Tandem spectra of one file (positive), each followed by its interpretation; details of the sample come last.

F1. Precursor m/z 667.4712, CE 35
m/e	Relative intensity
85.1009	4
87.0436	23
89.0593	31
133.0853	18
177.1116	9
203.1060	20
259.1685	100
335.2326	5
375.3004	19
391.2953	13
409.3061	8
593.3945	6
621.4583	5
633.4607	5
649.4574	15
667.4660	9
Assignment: Unassigned. RT = 1.7 min

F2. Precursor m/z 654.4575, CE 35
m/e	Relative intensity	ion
81.0696	77	C6H9+
83.0853	30	C6H11+
85.1009	34	C6H13+
87.0437	71	C4H7O2+
89.0594	100
93.0694	35	C7H9+
95.0852	69	C7H11+
97.1008	27	C7H13+
109.1007	48	C8H13+
121.1009	28	C9H13+
259.1690	43	C17H23O2+
260.1725	31
271.2618	32	C17H35O2+
277.2156	70	C18H29O2+
279.2313	53	C18H31O2+
329.3044	44	C20H41O3+
336.1740	87	C25H22N+
636.4764	33
Assignment: Best ion formula, uncertain: C36H64NO9+. This scan alone may not settle the call. (p = 0.62). RT = 1.7 min

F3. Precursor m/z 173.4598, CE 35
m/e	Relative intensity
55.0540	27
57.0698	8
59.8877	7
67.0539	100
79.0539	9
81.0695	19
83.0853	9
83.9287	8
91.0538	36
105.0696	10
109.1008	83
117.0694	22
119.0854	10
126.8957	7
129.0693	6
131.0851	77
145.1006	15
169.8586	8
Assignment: No confident match or formula. RT = 1.7 min

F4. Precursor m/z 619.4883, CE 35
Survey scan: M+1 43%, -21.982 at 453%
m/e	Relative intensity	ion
81.0695	4	C6H9+
95.0853	6	C7H11+
97.1010	4	C7H13+
109.1010	2	C8H13+
119.0855	2	C9H11+
121.1009	3	C9H13+
123.0800	2	C8H11O+
123.1165	2	C9H15+
135.1163	2	C10H15+
277.2153	3	C18H29O2+
289.1977	2
293.2109	2	C18H29O3+
295.2393	2
319.2029	2
339.2511	22	C20H35O4+
601.4283	7
601.4843	2
619.4903	100	C36H68NaO6+ precursor
Assignment: Best ion formula, uncertain: C36H68NaO6+. RT = 1.7 min

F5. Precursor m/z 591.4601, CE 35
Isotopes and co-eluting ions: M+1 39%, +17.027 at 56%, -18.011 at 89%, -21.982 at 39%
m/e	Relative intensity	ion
81.0695	61	C6H9+
87.0438	27	C4H7O2+
93.0694	34	C7H9+
95.0851	57	C7H11+
97.1007	42	C7H13+
107.0850	31	C8H11+
109.1006	34	C8H13+
121.1007	32	C9H13+
139.1114	34	C9H15O+
155.1063	29	C9H15O2+
277.2154	55	C18H29O2+
279.2308	39	C18H31O2+
293.2101	38	C18H29O3+
295.2262	29	C18H31O3+
389.3415	26
403.3565	39	C27H47O2+
557.4537	91
575.4650	100
Assignment: Best ion formula, uncertain: C36H63O6+. (p = 0.59). RT = 1.8 min

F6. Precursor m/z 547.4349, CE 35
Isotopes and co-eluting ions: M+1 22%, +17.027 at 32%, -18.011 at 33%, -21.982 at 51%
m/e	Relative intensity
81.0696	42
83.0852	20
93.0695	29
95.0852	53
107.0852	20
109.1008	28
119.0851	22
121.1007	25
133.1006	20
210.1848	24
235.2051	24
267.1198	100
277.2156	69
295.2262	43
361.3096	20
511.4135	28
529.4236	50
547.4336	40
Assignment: Losses from the precursor: H2O to 529.4236, 2 H2O to 511.4135. RT = 1.8 min

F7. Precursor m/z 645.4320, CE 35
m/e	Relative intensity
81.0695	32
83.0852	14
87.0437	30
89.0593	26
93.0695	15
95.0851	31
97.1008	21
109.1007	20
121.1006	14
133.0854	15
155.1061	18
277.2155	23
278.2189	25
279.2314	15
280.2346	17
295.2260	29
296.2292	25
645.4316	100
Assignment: Unassigned. RT = 1.8 min

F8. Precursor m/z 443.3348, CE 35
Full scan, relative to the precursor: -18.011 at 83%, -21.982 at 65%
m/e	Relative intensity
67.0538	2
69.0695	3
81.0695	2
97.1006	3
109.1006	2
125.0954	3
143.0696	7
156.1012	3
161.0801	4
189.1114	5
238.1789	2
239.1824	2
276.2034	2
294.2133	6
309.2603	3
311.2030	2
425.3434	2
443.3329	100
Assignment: No annotation. RT = 1.8 min

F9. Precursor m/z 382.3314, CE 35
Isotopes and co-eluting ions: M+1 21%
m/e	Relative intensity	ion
72.0805	6	C4H10N+
100.0753	100	C5H10NO+
118.0858	13	C5H12NO2+
Assignment: A weak lead: FA 18:1 amide of valine, C23H43NO3, [M+H]+. (p = 0.56). RT = 1.8 min

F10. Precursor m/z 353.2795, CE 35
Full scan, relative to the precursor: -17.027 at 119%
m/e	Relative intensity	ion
67.0538	45	C5H7+
71.0853	29	C5H11+
79.0538	23	C6H7+
81.0695	49	C6H9+
90.0546	35	C3H8NO2+
93.0695	30	C7H9+
95.0851	47	C7H11+
96.0883	21
97.0013	20
97.1011	24	C7H13+
107.0853	21	C8H11+
156.9663	24
211.1072	100	C10H15N2O3+
237.2648	21
278.1443	25
317.2110	23
335.2392	24
335.2763	55
Assignment: Best ion formula, uncertain: C20H37N2O3+. (p = 0.62). RT = 1.8 min

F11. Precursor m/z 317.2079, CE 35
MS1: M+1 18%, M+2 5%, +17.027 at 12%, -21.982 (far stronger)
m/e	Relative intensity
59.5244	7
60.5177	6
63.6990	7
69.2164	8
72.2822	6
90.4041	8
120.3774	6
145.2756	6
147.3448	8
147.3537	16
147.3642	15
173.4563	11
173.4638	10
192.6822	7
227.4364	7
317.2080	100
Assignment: The ion is C18H30NaO3+. Another ion of the same compound would help confirm this. RT = 1.8 min

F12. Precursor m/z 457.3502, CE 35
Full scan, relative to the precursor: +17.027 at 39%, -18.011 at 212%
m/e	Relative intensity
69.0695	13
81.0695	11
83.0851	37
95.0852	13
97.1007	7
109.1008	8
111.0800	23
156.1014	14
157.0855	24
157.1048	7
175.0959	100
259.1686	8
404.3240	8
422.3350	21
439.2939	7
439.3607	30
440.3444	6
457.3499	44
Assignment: Not annotated. RT = 1.8 min

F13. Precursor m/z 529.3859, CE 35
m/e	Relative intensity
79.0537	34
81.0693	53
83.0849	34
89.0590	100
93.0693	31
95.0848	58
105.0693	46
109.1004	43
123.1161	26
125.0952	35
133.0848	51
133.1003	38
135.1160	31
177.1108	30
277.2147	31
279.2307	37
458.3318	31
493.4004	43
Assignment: Not annotated. RT = 1.8 min

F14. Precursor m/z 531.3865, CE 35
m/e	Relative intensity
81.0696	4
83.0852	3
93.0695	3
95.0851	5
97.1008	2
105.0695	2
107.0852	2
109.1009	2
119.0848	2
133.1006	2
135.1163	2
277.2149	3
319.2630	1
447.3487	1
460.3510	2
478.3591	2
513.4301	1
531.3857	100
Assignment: No confident match or formula. The spectrum may be mixed. RT = 1.8 min

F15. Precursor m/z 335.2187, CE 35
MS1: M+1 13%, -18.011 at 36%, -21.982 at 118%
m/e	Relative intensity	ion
67.0540	1	C5H7+
69.0696	1	C5H9+
79.0539	1	C6H7+
81.0696	1	C6H9+
91.0539	1	C7H7+
93.0696	1	C7H9+
95.0851	1	C7H11+
105.0693	1	C8H9+
107.0491	1	C7H7O+
119.0847	1	C9H11+
121.0641	1	C8H9O+
131.0849	1	C10H11+
189.9277	1
225.1088	1	C10H18NaO4+
314.1319	1
317.2089	2
317.2272	1
335.2184	100	C18H32NaO4+ precursor
Assignment: The ion is C18H32NaO4+. Another ion of the same compound would help confirm this. (p = 0.98). RT = 1.8 min

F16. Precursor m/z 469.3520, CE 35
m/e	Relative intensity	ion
67.0539	15	C5H7+
69.0696	16	C5H9+
71.0852	22	C5H11+
81.0695	18	C6H9+
83.0851	22	C6H11+
85.1008	14	C6H13+
89.0593	100
95.0852	19	C7H11+
97.1007	26	C7H13+
125.0956	18	C8H13O+
133.0854	51
171.1010	15	C9H15O3+
177.1117	22
189.1116	41	C9H17O4+
283.1744	21
284.1780	16
433.3303	16	C27H45O4+ (2 H2O lost)
452.3658	14
Assignment: Best ion formula, uncertain: C27H49O6+. This spectrum alone may not be enough to confirm it. (p = 0.62). RT = 1.8 min

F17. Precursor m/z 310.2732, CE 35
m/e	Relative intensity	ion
67.0539	63	C5H7+
69.0696	35	C5H9+
79.0539	17	C6H7+
81.0696	47	C6H9+
83.0851	31	C6H11+
93.0694	15	C7H9+
94.0648	11	C6H8N+
95.0851	20	C7H11+
97.1008	29	C7H13+
107.0852	16	C8H11+
109.1008	14	C8H13+
125.0956	17	C8H13O+
150.1273	34	C10H16N+
164.1064	11	C10H14NO+
264.2316	27	C17H30NO+ (C2H6O lost)
265.2518	11	C18H33O+ (CH3NO lost)
292.2262	100
310.2736	17	C19H36NO2+ precursor
Assignment: Best ion formula, uncertain: C19H36NO2+. (p = 0.81) The spectrum may be mixed. RT = 1.8 min

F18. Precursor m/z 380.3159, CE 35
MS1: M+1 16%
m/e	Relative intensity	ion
72.0805	14	C4H10N+
100.0753	100	C5H10NO+
101.0593	5	C5H9O2+
118.0858	15	C5H12NO2+
364.2843	6	C22H38NO3+ (CH4 lost)
Assignment: A weak lead: FA 18:2 amide of valine, C23H41NO3, [M+H]+. (p = 0.53). RT = 1.8 min

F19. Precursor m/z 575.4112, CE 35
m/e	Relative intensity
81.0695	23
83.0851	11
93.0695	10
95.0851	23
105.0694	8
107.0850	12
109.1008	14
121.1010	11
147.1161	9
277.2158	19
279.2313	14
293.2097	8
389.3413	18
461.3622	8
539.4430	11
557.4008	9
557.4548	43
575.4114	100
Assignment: Not annotated. The spectrum may be mixed. RT = 1.8 min

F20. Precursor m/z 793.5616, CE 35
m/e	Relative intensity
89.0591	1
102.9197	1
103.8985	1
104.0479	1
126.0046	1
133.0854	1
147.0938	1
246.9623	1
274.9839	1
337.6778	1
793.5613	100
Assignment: Best ion formula, uncertain: C40H82NaO13+. Another ion of the same compound would help confirm this. RT = 1.8 min

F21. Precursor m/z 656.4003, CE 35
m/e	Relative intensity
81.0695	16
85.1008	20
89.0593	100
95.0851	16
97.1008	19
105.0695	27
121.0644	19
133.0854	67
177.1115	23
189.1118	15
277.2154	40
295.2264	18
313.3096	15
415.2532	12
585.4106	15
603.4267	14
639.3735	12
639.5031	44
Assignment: Not annotated. The spectrum may be mixed. RT = 1.9 min

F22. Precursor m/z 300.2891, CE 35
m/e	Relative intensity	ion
57.0696	36	C4H9+
62.0598	20	C2H8NO+
67.0539	37	C5H7+
69.0696	66	C5H9+
71.0852	27	C5H11+
81.0696	39	C6H9+
83.0852	52	C6H11+
93.0695	21	C7H9+
95.0851	36	C7H11+
97.1008	35	C7H13+
100.0753	100	C5H10NO+
109.1007	21	C8H13+
121.1008	23	C9H13+
142.1586	57	C9H20N+
246.2293	25
264.2397	18
282.2059	20
282.2422	44
Assignment: Ion C18H38NO2+, likely [M+H]+ of C18H37NO2; structure open. (p = 0.77). RT = 1.9 min

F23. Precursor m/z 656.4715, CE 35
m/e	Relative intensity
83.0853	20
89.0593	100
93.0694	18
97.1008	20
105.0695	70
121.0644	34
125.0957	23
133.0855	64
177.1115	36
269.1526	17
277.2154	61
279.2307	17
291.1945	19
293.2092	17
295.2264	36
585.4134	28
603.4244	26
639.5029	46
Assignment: Candidate ion formulas, none certain: C36H66NO9+ (score 0.82, explains 94%). Top candidate: [M+NH4]+ of C36H62O9. Under C36H66NO9+: fragment formulas: 603.4244 C36H59O7+, 585.4134 C36H57O6+, 295.2264 C18H31O3+, 293.2092 C18H29O3+, 291.1945 C18H27O3+, 279.2307 C18H31O2+, 277.2154 C18H29O2+, 269.1526 C18H21O2+, 125.0957 C8H13O+, 121.0644 C8H9O+, 105.0695 C8H9+, 97.1008 C7H13+, 93.0694 C7H9+, 83.0853 C6H11+. The spectrum may be mixed. RT = 1.9 min

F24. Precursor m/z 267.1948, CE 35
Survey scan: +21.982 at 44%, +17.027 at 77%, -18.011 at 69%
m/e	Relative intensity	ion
55.0176	19	C3H3O+
55.0540	16	C4H7+
67.0539	29	C5H7+
69.0696	20	C5H9+
79.0539	18	C6H7+
81.0695	40	C6H9+
91.0538	12	C7H7+
93.0695	16	C7H9+
95.0851	24	C7H11+
98.9838	100
105.0696	15	C8H9+
109.0644	14	C7H9O+
109.1008	16	C8H13+
119.0851	16	C9H11+
123.0800	15	C8H11O+
133.1006	14	C10H13+
137.0593	16	C8H9O2+
267.1946	12	C16H27O3+ precursor
Assignment: The ion is C16H27O3+. (p = 0.99). RT = 1.9 min

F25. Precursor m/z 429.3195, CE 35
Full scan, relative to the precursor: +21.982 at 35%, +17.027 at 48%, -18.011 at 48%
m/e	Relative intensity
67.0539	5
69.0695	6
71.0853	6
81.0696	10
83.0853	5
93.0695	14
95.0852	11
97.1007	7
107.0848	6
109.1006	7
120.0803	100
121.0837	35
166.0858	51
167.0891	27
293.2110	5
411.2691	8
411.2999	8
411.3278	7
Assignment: Unassigned. RT = 1.9 min

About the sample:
Source: Homo sapiens
MS platform: Obitrap ID-X Tribrid
Decomposition stage: Skeletonised
Time: 872 days post-mortem
Clinical group: deceased body donor
Material: tibial bone
Method: HILIC, positive ESI, metabolomics
Title: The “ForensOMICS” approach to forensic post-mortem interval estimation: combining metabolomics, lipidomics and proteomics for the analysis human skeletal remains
